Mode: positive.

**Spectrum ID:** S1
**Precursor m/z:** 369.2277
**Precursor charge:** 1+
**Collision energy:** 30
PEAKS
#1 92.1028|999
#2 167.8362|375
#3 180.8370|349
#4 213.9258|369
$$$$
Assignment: Ion formula probably C20H33O6+. Another ion of the same compound would help confirm this. Some main peaks are unassigned, so the spectrum may be mixed. The spectrum may be mixed. RT = 4.5 min

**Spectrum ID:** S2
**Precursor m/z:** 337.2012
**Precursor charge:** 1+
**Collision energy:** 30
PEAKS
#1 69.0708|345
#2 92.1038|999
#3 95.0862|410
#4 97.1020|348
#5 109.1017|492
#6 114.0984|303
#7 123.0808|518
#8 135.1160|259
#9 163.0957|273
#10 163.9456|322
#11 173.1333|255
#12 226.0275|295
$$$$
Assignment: Ion formula probably C19H29O5+. This spectrum alone may not be enough to confirm it. The spectrum may be mixed. RT = 4.6 min

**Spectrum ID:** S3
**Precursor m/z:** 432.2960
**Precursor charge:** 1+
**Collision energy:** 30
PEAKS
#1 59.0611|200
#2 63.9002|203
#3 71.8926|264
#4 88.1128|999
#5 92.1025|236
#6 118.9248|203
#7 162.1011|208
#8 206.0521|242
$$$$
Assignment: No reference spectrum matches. No formula scored well. Small ions: 88.1128 C5H14N+, 59.0611 C2H7N2+. The spectrum may be mixed. RT = 4.8 min

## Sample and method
Species: Homo sapiens
MS platform: Thermo Q Exactive Orbitrap
This injection: extract: methanol; strain: A375; method: positive ion mode, C18 reversed phase; material: melanoma cells; chromatography: Reversed phase; Phenomenex Kinetex C18 (30 x 2.1mm,1.7 um)
Dataset: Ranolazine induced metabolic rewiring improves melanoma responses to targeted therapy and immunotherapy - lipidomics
